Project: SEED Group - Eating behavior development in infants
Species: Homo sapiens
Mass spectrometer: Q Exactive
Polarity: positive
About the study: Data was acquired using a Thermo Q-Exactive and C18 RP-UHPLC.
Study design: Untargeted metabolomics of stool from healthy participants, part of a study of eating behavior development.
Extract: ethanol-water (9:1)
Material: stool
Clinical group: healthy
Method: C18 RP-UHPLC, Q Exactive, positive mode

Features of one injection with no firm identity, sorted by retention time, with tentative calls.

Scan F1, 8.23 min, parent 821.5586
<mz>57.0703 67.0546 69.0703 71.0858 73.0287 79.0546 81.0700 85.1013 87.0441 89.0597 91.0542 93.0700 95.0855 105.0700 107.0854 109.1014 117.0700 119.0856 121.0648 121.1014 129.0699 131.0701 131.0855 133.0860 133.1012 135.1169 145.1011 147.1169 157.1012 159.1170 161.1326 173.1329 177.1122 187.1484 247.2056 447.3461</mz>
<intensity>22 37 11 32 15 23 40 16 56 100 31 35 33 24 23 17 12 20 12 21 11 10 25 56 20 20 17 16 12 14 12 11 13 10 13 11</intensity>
<annotation>"C4H9+" "C5H7+" "C5H9+" "C5H11+" "C3H5O2+" "C6H7+" "C6H9+" "C6H13+" "C4H7O2+" "C4H9O2+" "C7H7+" "C7H9+" "C7H11+" "C8H9+" "C8H11+" "C8H13+" "C9H9+" "C9H11+" "C8H9O+" "C9H13+" "C10H9+" "C6H11O3+" "C10H11+" "" "" "C10H15+" "C11H13+" "C11H15+" "C12H13+" "C12H15+" "C12H17+" "C13H17+" "C8H17O4+" "C14H19+" "C17H27O+" ""</annotation>
Call: C41H82NaO14+; most likely C41H82O14 as [M+Na]+. No structure assigned. This ion alone may not settle the call. (p = 0.78)

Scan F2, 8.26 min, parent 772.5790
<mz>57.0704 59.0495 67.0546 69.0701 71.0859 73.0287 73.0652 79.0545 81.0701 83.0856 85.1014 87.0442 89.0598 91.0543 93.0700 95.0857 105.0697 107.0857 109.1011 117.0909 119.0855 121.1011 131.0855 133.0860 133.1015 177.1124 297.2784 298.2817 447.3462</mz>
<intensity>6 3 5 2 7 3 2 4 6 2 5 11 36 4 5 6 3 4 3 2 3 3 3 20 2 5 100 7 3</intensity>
<annotation>"C4H9+" "" "C5H7+" "" "C5H11+" "" "" "C6H7+" "C6H9+" "" "C6H13+" "C4H7O2+" "C4H9O2+" "" "C7H9+" "C7H11+" "" "" "" "" "" "" "" "" "" "C8H17O4+" "C19H37O2+" "" ""</annotation>
Call: Tentative composition C39H82NO13+. (p = 0.51).
Candidates for C39H78O13 [M+NH4]+, with the chance of each: CCCCCCCCCCCCCCCCC(=O)OCCOCCOCCOCCOCCOCCOCCOCCOCCOCCOCCO (in silico) (20%); not listed (80%)

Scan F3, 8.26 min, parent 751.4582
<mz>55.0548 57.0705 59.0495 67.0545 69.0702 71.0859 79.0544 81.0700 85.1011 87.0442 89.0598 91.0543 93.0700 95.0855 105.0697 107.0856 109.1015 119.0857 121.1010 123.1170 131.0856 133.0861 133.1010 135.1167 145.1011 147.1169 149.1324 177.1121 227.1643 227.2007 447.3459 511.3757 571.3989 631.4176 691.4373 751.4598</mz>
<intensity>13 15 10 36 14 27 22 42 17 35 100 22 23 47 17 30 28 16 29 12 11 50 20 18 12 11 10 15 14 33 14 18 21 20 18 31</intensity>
<annotation>"C4H7+" "C4H9+" "C3H7O+" "C5H7+" "C5H9+" "C5H11+" "C6H7+" "C6H9+" "C6H13+" "C4H7O2+" "" "C7H7+" "C7H9+" "C7H11+" "C8H9+" "C8H11+" "C8H13+" "C9H11+" "C9H13+" "C9H15+" "C10H11+" "" "" "C10H15+" "C11H13+" "C11H15+" "C11H17+" "" "C13H23O3+" "C14H27O2+" "C28H47O4+" "C33H51O4+" "C35H55O6+" "C37H59O8+" "" "C41H67O12+ (precursor)"</annotation>
Call: Tentative composition C41H67O12+. This scan alone may not settle the call. (p = 0.71)

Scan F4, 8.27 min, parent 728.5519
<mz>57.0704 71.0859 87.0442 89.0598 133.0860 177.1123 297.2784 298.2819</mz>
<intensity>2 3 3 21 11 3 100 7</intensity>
<annotation>"" "" "" "C4H9O2+" "" "" "C19H37O2+" ""</annotation>
Call: C37H78NO12+; most likely C37H74O12 as [M+NH4]+. No structure assigned. (p = 0.87).
Candidates for C37H74O12 [M+NH4]+, with the chance of each: CCCCCCCCCCCCCCCCC(=O)OCCOCCOCCOCCOCCOCCOCCOCCOCCOCCO (in silico) (19%); not listed (81%)

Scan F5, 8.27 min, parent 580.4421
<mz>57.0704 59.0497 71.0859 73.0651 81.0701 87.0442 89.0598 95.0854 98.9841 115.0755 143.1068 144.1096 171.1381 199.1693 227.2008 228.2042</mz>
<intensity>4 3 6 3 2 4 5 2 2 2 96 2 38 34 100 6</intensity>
<annotation>"" "" "C5H11+" "" "" "C4H7O2+" "C4H9O2+" "" "" "" "C8H15O2+" "" "C10H19O2+" "C12H23O2+" "C14H27O2+" ""</annotation>
Call: Likely CCCCCCCCCCCC(=O)OCCOCCOCCOCCOCCOCCOC(=O)CCCCC or a close isomer (C30H58O9, [M+NH4]+). Likely class: Glycerolipids. (p = 0.73).
Candidates for C30H58O9 [M+NH4]+, with the chance of each: CCCCCCCCCCCC(=O)OCCOCCOCCOCCOCCOCCOC(=O)CCCCC (73%); not listed (27%)

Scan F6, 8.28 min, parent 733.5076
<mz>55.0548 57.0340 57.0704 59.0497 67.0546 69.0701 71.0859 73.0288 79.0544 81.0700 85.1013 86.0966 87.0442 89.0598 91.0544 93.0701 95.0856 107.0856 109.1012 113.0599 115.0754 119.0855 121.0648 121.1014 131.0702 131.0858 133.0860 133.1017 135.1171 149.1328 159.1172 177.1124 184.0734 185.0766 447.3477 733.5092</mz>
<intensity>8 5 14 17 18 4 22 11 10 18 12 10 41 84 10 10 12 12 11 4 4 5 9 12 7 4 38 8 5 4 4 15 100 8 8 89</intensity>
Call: Fragments with one fitting formula: 121.1014 C9H13+, 121.0648 C8H9O+, 109.1012 C8H13+, 107.0856 C8H11+, 95.0856 C7H11+, 93.0701 C7H9+, 91.0544 C7H7+, 89.0598 C4H9O2+, 87.0442 C4H7O2+, 86.0966 C5H12N+, 85.1013 C6H13+, 81.0700 C6H9+, 79.0544 C6H7+, 73.0288 C3H5O2+, 71.0859 C5H11+, 67.0546 C5H7+, 59.0497 C3H7O+, 57.0704 C4H9+, 55.0548 C4H7+. Often a marker: 89.0598 (polyethylene glycol unit); isomers are possible. Formula: undetermined. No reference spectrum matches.

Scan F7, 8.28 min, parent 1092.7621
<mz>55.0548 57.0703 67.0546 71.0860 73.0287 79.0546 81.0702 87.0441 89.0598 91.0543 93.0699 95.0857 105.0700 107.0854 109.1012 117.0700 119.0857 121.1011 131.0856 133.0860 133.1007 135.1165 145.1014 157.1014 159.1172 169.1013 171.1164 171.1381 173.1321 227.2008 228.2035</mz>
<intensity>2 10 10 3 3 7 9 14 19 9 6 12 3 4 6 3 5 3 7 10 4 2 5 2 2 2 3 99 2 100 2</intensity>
<annotation>"" "C4H9+" "C5H7+" "" "" "C6H7+" "C6H9+" "C4H7O2+" "C4H9O2+" "C7H7+" "C7H9+" "C7H11+" "" "C8H11+" "C8H13+" "" "C9H11+" "" "C10H11+" "" "" "" "C11H13+" "" "" "" "" "C10H19O2+" "" "C14H27O2+" ""</annotation>
Call: Tentative composition C54H110NO20+. (p = 0.67).
Candidates for C54H106O20 [M+NH4]+, with the chance of each: CCCCCCCCCCCC(=O)OCCOCCOCCOCCOCCOCCOCCOCCOCCOCCOCCOCCOCCOCCOCCOCCOCCOC(=O)CCCCCCC (in silico) (14%); CCCCCCCCCCCC(=O)OCCOCCOCCOCCOCCOCCOCCOCCOCCOCCOCCOCCOCCOCCOCCOCCOCCOC(=O)C(CC)CCCC (in silico) (3%); not listed (83%)

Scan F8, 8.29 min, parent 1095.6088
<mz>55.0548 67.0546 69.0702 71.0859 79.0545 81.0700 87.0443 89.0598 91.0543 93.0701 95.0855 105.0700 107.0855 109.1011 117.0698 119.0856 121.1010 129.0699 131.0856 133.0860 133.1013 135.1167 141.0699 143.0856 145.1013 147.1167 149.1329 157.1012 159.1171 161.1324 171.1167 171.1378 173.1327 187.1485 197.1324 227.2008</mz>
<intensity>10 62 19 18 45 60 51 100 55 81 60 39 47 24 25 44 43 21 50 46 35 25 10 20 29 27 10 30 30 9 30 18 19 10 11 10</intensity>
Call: Fragments with one fitting formula: 173.1327 C13H17+, 171.1167 C13H15+, 161.1324 C12H17+, 159.1171 C12H15+, 157.1012 C12H13+, 149.1329 C11H17+, 147.1167 C11H15+, 145.1013 C11H13+, 143.0856 C11H11+, 141.0699 C11H9+, 135.1167 C10H15+, 131.0856 C10H11+, 129.0699 C10H9+, 121.1010 C9H13+, 119.0856 C9H11+, 117.0698 C9H9+, 109.1011 C8H13+, 107.0855 C8H11+, 105.0700 C8H9+, 95.0855 C7H11+, 93.0701 C7H9+, 91.0543 C7H7+, 89.0598 C4H9O2+, 87.0443 C4H7O2+, 81.0700 C6H9+, 79.0545 C6H7+, 71.0859 C5H11+, 69.0702 C5H9+, 67.0546 C5H7+, 55.0548 C4H7+. Often a marker: 91.0543 (benzyl or tropylium), 89.0598 (polyethylene glycol unit); isomers are possible. Formula: undetermined. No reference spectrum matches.

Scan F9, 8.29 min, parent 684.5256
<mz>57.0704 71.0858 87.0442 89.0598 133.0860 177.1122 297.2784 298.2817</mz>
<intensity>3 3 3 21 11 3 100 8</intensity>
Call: Fragments with one fitting formula: 89.0598 C4H9O2+. Often a marker: 89.0598 (polyethylene glycol unit); isomers are possible. Ranked ion formulas (unconfirmed): C35H74NO11+ (score 0.38, explains 92%). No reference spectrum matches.

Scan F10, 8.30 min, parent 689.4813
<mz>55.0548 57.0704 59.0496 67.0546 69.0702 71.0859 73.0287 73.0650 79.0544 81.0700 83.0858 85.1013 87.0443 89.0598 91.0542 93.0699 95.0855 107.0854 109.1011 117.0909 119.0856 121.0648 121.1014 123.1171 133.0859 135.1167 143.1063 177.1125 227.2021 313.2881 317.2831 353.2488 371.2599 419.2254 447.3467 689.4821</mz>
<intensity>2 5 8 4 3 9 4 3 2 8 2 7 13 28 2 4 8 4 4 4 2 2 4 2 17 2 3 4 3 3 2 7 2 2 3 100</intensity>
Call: Fragments with one fitting formula: 135.1167 C10H15+, 123.1171 C9H15+, 121.1014 C9H13+, 121.0648 C8H9O+, 119.0856 C9H11+, 109.1011 C8H13+, 107.0854 C8H11+, 95.0855 C7H11+, 93.0699 C7H9+, 91.0542 C7H7+, 89.0598 C4H9O2+, 87.0443 C4H7O2+, 85.1013 C6H13+, 83.0858 C6H11+, 81.0700 C6H9+, 79.0544 C6H7+, 73.0650 C4H9O+, 73.0287 C3H5O2+, 71.0859 C5H11+, 69.0702 C5H9+, 67.0546 C5H7+, 59.0496 C3H7O+, 57.0704 C4H9+, 55.0548 C4H7+. Often a marker: 89.0598 (polyethylene glycol unit); isomers are possible. Ranked ion formulas (unconfirmed): C37H69O11+ (score 0.34, explains 100%). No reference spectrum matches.

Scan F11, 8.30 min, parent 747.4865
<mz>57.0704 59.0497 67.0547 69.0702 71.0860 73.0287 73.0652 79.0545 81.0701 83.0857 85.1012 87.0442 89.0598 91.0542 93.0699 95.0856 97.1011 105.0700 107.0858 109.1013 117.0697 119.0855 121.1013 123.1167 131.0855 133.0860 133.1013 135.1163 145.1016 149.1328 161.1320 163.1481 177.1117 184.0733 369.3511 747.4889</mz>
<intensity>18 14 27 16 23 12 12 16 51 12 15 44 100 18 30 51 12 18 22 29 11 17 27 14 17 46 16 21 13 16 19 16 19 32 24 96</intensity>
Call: Fragments with one fitting formula: 163.1481 C12H19+, 161.1320 C12H17+, 149.1328 C11H17+, 145.1016 C11H13+, 135.1163 C10H15+, 131.0855 C10H11+, 123.1167 C9H15+, 121.1013 C9H13+, 119.0855 C9H11+, 117.0697 C9H9+, 109.1013 C8H13+, 107.0858 C8H11+, 105.0700 C8H9+, 97.1011 C7H13+, 95.0856 C7H11+, 93.0699 C7H9+, 91.0542 C7H7+, 89.0598 C4H9O2+, 87.0442 C4H7O2+, 85.1012 C6H13+, 83.0857 C6H11+, 81.0701 C6H9+, 79.0545 C6H7+, 73.0652 C4H9O+, 73.0287 C3H5O2+, 71.0860 C5H11+, 69.0702 C5H9+, 67.0547 C5H7+, 59.0497 C3H7O+, 57.0704 C4H9+. Often a marker: 91.0542 (benzyl or tropylium), 89.0598 (polyethylene glycol unit); isomers are possible. Ranked ion formulas (unconfirmed): C39H71O13+ (score 0.23, explains 100%). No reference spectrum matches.

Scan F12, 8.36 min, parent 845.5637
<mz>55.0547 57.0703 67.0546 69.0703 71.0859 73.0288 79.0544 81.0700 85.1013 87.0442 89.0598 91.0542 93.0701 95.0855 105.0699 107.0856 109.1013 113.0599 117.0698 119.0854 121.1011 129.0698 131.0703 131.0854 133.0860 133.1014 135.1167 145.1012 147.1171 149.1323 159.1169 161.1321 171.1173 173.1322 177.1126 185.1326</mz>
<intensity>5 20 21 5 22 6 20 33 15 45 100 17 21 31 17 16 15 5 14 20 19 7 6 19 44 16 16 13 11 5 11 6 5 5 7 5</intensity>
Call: Fragments with one fitting formula: 161.1321 C12H17+, 159.1169 C12H15+, 149.1323 C11H17+, 147.1171 C11H15+, 145.1012 C11H13+, 135.1167 C10H15+, 131.0854 C10H11+, 131.0703 C6H11O3+, 129.0698 C10H9+, 121.1011 C9H13+, 119.0854 C9H11+, 117.0698 C9H9+, 113.0599 C6H9O2+, 109.1013 C8H13+, 107.0856 C8H11+, 105.0699 C8H9+, 95.0855 C7H11+, 93.0701 C7H9+, 91.0542 C7H7+, 89.0598 C4H9O2+, 87.0442 C4H7O2+, 85.1013 C6H13+, 81.0700 C6H9+, 79.0544 C6H7+, 73.0288 C3H5O2+, 71.0859 C5H11+, 67.0546 C5H7+, 57.0703 C4H9+. Often a marker: 91.0542 (benzyl or tropylium), 89.0598 (polyethylene glycol unit); isomers are possible. Formula: undetermined. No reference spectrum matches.

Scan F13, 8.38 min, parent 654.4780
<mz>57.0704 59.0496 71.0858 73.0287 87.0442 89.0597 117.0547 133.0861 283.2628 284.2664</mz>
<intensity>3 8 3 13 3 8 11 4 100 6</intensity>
<annotation>"" "C3H7O+" "" "C3H5O2+" "" "C4H9O2+" "C5H9O3+" "" "C18H35O2+" ""</annotation>
Call: Tentatively CCCCCCCCCCCCCCCC(=O)OCCOCCOCCOCCOCCOCCOCCOCC(=O)OC or a related isomer (C33H64O11, [M+NH4]+). (p = 0.51).
Candidates for C33H64O11 [M+NH4]+, with the chance of each: CCCCCCCCCCCCCCCC(=O)OCCOCCOCCOCCOCCOCCOCCOCCC(=O)O (30%); CCCCCCCCCCCCCCCC(=O)OCCOCCOCCOCCOCCOCCOCCOCC(=O)OC (30%); not listed (40%)

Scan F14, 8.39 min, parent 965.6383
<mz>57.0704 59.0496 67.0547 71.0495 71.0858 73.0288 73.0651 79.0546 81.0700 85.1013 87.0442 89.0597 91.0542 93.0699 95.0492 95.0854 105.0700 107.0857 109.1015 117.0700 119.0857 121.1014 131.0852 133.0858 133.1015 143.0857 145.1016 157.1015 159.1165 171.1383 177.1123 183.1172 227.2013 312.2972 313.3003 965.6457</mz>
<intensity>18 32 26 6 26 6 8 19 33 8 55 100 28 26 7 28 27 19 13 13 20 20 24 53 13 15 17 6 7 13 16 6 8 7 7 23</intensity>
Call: Fragments with one fitting formula: 171.1383 C10H19O2+, 159.1165 C12H15+, 157.1015 C12H13+, 145.1016 C11H13+, 143.0857 C11H11+, 131.0852 C10H11+, 121.1014 C9H13+, 119.0857 C9H11+, 117.0700 C9H9+, 109.1015 C8H13+, 107.0857 C8H11+, 105.0700 C8H9+, 95.0854 C7H11+, 95.0492 C6H7O+, 93.0699 C7H9+, 91.0542 C7H7+, 89.0597 C4H9O2+, 87.0442 C4H7O2+, 85.1013 C6H13+, 81.0700 C6H9+, 79.0546 C6H7+, 73.0651 C4H9O+, 73.0288 C3H5O2+, 71.0858 C5H11+, 71.0495 C4H7O+, 67.0547 C5H7+, 59.0496 C3H7O+, 57.0704 C4H9+. Often a marker: 91.0542 (benzyl or tropylium), 89.0597 (polyethylene glycol unit); isomers are possible. Formula: undetermined. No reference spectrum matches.

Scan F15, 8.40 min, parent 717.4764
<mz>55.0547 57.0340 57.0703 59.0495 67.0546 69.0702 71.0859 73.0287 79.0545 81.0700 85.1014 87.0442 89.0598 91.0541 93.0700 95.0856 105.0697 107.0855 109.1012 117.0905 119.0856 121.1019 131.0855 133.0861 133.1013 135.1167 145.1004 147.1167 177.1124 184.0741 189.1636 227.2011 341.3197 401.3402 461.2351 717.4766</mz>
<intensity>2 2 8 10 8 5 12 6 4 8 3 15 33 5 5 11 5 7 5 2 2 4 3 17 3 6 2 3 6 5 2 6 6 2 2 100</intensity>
<annotation>"C4H7+" "C3H5O+" "C4H9+" "C3H7O+" "C5H7+" "C5H9+" "C5H11+" "C3H5O2+" "C6H7+" "C6H9+" "C6H13+" "C4H7O2+" "C4H9O2+" "C7H7+" "C7H9+" "C7H11+" "C8H9+" "C8H11+" "C8H13+" "C6H13O2+" "C9H11+" "C9H13+" "C10H11+" "" "" "C10H15+" "C11H13+" "C11H15+" "C8H17O4+" "" "C14H21+" "C14H27O2+" "" "C25H46NaO2+" "C20H38NaO10+" "C36H70NaO12+ (precursor)"</annotation>
Call: C36H70NaO12+; most likely C36H70O12 as [M+Na]+. No structure assigned. This scan alone may not settle the call. (p = 0.79).
Candidates for C36H70O12 [M+Na]+, with the chance of each: CCCCCCCCCCCCCCCCCC(=O)OCCOCCOCCOCCOCCOCCOCCOCCOCC(=O)O (35%); not listed (65%)

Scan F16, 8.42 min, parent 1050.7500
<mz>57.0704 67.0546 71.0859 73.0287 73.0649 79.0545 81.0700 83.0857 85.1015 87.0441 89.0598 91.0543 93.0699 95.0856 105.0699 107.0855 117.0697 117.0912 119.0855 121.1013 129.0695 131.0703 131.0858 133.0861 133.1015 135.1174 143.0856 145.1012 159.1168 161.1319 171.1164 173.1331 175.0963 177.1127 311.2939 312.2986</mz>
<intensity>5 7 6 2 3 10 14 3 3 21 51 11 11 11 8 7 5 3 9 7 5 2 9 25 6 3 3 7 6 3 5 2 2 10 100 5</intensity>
<annotation>"C4H9+" "C5H7+" "C5H11+" "" "" "C6H7+" "C6H9+" "" "" "C4H7O2+" "C4H9O2+" "C7H7+" "C7H9+" "C7H11+" "C8H9+" "C8H11+" "C9H9+" "" "C9H11+" "C9H13+" "C10H9+" "" "C10H11+" "" "" "" "" "C11H13+" "C12H15+" "" "C13H15+" "" "" "C8H17O4+" "C20H39O2+" ""</annotation>
Call: C52H108NO19+; most likely C52H104O19 as [M+NH4]+. No structure assigned. This scan alone may not settle the call. (p = 0.86).
Candidates for C52H104O19 [M+NH4]+, with the chance of each: CCCCCCCCCCCCCCCCCC(=O)OCCOCCOCCOCCOCCOCCOCCOCCOCCOCCOCCOCCOCCOCCOCCOCCOCCO (in silico) (15%); not listed (85%)
